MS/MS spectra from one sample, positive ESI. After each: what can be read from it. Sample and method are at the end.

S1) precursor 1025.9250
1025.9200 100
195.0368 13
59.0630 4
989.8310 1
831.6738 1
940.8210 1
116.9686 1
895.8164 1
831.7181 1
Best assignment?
Tentative composition C65H121N2O6+. This ion alone may not settle the call. RT 11.2 min.

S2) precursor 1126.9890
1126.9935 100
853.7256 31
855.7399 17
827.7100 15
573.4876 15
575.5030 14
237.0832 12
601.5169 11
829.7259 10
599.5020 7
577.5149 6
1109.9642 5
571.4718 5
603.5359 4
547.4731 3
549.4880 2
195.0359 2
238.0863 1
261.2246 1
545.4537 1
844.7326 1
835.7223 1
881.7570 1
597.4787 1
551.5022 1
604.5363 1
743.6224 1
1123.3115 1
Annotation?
Tentative composition C71H132NO8+. Likely class: Glycerolipids. RT 11.0 min.
Peak formulas, by exact mass: 827.7100 C53H95O6+; 829.7259 C53H97O6+; 853.7256 C55H97O6+; 855.7399 C55H99O6+; 1109.9642 C71H129O8+ loss of NH3; 1126.9935 C71H132NO8+ (precursor)

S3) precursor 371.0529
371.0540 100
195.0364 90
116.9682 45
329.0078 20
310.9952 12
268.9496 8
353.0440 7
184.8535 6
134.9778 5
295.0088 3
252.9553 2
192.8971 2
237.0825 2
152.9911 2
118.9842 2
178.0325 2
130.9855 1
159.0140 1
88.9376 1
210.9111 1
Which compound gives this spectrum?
Likely metal adduct ion. RT 11.0 min.

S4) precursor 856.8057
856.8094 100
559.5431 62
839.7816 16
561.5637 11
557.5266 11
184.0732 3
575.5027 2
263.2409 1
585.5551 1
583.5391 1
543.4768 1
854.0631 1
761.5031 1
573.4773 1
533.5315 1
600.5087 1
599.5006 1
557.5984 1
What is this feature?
Losses from the precursor: NH3 to 839.7816. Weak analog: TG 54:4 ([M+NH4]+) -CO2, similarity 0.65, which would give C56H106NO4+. RT 11.1 min.

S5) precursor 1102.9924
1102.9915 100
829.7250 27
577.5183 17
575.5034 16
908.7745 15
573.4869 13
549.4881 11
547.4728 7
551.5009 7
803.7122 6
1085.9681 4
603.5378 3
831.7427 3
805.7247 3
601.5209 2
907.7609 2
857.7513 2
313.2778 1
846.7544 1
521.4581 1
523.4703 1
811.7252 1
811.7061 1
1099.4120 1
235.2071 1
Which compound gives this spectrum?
Tentative composition C69H132NO8+. RT 11.2 min.

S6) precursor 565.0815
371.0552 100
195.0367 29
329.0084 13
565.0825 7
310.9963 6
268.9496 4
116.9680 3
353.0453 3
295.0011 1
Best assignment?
Tentative formulas, best first: C27H22N2O8PS+ 0.13. RT 11.3 min.

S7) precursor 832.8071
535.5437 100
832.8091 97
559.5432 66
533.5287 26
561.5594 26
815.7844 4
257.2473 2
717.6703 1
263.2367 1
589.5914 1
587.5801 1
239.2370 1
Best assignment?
Tentative composition C54H106NO4+. This ion alone may not settle the call. RT 11.2 min.
Peak formulas, by exact mass: 533.5287 C36H69O2+; 535.5437 C36H71O2+; 559.5432 C38H71O2+; 561.5594 C38H73O2+; 832.8091 C54H106NO4+ (precursor)

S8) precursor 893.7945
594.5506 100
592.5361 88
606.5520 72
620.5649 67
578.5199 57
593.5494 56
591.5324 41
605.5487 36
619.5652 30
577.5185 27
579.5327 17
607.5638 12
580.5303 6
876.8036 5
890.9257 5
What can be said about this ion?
Ion formula C57H106NaO5+; adduct and structure open. This ion alone may not settle the call. RT 11.1 min.

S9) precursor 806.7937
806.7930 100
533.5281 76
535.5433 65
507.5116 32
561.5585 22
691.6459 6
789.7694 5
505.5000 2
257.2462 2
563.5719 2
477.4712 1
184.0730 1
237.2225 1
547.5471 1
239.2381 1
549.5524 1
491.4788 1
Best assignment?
Tentative composition C52H104NO4+. RT 11.2 min.
Peak formulas, by exact mass: 507.5116 C34H67O2+; 533.5281 C36H69O2+; 535.5433 C36H71O2+; 561.5585 C38H73O2+; 789.7694 C52H101O4+ loss of NH3; 806.7930 C52H104NO4+ (precursor)

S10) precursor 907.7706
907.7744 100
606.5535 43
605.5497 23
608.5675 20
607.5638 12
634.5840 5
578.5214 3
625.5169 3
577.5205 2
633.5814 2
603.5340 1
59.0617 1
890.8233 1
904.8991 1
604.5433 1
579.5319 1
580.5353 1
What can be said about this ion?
Tentative composition C57H104NaO6+. This spectrum alone may not be enough to confirm it. RT 11.2 min.

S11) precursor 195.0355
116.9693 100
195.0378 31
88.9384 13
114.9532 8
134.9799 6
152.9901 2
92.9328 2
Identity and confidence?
Likely inorganic or metal-containing ion. RT 11.0 min.

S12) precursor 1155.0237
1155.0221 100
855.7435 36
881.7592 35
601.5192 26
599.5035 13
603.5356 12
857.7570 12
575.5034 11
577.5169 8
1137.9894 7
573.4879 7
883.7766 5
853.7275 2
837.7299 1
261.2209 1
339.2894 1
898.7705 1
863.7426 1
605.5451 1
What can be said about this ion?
[M+NH4]+ of C73H132O8; a weak lead is CCCCCC=CCC=CCCCCCCCC(=O)OCC(COC(=O)CCCCCCCC=CCC=CCCCCC)OC(=O)CCCCCC(CCCCCCCCCCC)OC(=O)CCCCCCCCCCCCCCC or something close to it. RT 11.2 min.
Structure candidates for C73H132O8 [M+NH4]+, most likely first: CCCCCC=CCC=CCCCCCCCC(=O)OCC(COC(=O)CCCCCCCC=CCC=CCCCCC)OC(=O)CCCCCCCC(CCCCCCCCC)OC(=O)CCCCCCCCCCCCCCC: 22%; CCCCCC=CCC=CCCCCCCCC(=O)OCC(COC(=O)CCCCCCCC=CCC=CCCCCC)OC(=O)CCCCCC(CCCCCCCCCCC)OC(=O)CCCCCCCCCCCCCCC: 18%; CCCCCC=CCC=CCCCCCCCC(=O)OCC(COC(=O)CCCCCCCC=CCC=CCCCCC)OC(=O)CCCC(CCCCCCCCCCCCC)OC(=O)CCCCCCCCCCCCCCC: 13%; something else: 47%
Peak formulas, by exact mass: 853.7275 C55H97O6+; 855.7435 C55H99O6+; 857.7570 C55H101O6+; 881.7592 C57H101O6+; 883.7766 C57H103O6+; 1155.0221 C73H136NO8+ (precursor)

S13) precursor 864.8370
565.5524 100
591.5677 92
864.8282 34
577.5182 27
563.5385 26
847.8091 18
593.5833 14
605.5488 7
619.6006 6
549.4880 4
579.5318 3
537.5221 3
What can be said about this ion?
Tentative composition C55H110NO5+. A better scan would help confirm this. RT 11.2 min.

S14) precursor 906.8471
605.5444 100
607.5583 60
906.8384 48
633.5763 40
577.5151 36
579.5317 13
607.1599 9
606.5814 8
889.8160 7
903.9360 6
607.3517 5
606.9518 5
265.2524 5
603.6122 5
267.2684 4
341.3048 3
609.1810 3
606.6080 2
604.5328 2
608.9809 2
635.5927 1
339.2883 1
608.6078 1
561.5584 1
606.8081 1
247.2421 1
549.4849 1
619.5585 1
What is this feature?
Ion formula C57H112NO6+; adduct and structure open. A better scan would help confirm this. RT 11.1 min.

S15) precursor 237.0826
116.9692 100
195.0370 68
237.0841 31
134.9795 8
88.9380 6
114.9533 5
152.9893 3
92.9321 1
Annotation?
Reads as calcium adduct ion (CaC8H21O3S+). RT 11.0 min.

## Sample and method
Organism or sample type: Mus musculus
Genotype: db/+ heterozygote
Strain: BKS (C57BLKS/J)
Material: sciatic nerve
Treatment: high-fat diet (54% kcal lard)
Method: QTOF positive mode
Time: 36 weeks of age
Project: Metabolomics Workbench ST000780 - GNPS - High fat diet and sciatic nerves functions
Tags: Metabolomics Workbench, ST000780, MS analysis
